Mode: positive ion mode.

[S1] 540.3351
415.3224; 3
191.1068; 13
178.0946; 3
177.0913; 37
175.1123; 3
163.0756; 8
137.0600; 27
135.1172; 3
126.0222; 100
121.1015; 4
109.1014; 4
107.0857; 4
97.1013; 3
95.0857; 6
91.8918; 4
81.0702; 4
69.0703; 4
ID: Best ion formula, uncertain: C29H50NO6S+. This scan alone may not settle the call. Confidence 0.82. RT 5.4 min.
Ranked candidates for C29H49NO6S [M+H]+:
  0.10 Cc1cc(O)cc2c1OC(C)(CCCC(C)CCCC(C)CCCC(C)C(=O)NCCS(=O)(=O)O)CC2 (in silico)
  0.90 something else
Peak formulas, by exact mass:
  m/z 191.1068 C12H15O2+
  m/z 177.0913 C11H13O2+
  m/z 163.0756 C10H11O2+
  m/z 137.0600 C8H9O2+
  m/z 126.0222 C2H8NO3S+
  m/z 109.1014 C8H13+
  m/z 95.0857 C7H11+
  m/z 81.0702 C6H9+
  m/z 69.0703 C5H9+

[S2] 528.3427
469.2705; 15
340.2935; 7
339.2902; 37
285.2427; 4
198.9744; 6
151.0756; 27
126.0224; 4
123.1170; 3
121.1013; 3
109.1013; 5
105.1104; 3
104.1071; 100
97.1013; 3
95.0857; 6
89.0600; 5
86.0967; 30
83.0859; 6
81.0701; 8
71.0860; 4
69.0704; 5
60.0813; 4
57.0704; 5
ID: Likely the lipid LPC O-18:2 (C26H52NO6P, [M+Na]+). Confidence 0.88. RT 5.4 min.
Peak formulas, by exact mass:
  m/z 469.2705 C23H43NaO6P+ (C3H9N lost)
  m/z 339.2902 C21H39O3+
  m/z 285.2427 C17H33O3+
  m/z 151.0756 C9H11O2+
  m/z 109.1013 C8H13+
  m/z 104.1071 C5H14NO+
  m/z 95.0857 C7H11+
  m/z 86.0967 C5H12N+
  m/z 83.0859 C6H11+
  m/z 81.0701 C6H9+
  m/z 69.0704 C5H9+
  m/z 57.0704 C4H9+

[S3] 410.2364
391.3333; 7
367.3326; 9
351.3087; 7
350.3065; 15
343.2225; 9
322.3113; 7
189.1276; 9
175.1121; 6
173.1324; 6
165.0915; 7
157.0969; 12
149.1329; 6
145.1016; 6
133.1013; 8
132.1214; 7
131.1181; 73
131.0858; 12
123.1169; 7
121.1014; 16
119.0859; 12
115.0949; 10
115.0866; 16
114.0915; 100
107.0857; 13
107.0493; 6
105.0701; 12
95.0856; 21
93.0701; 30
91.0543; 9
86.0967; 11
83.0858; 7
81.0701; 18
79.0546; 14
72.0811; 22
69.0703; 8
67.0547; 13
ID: By mass alone: 173.1324 C13H17+, 165.0915 C10H13O2+, 157.0969 C7H13N2O2+, 149.1329 C11H17+, 145.1016 C11H13+, 133.1013 C10H13+, 131.1181 C6H15N2O+, 131.0858 C10H11+, 123.1169 C9H15+, 121.1014 C9H13+, 119.0859 C9H11+, 115.0866 C5H11N2O+, 114.0915 C6H12NO+, 107.0857 C8H11+, 107.0493 C7H7O+, 105.0701 C8H9+, 95.0856 C7H11+, 93.0701 C7H9+, 91.0543 C7H7+, 86.0967 C5H12N+, 83.0858 C6H11+, 81.0701 C6H9+, 79.0546 C6H7+, 72.0811 C4H10N+, 69.0703 C5H9+, 67.0547 C5H7+. RT 5.4 min.

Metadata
Species: Mus musculus
Acquired on: Q Exactive
Method: C18 positive mode DDA Q Exactive
Material: feces
Dataset: Maternal Infant Mouse Antibiotics
Accession: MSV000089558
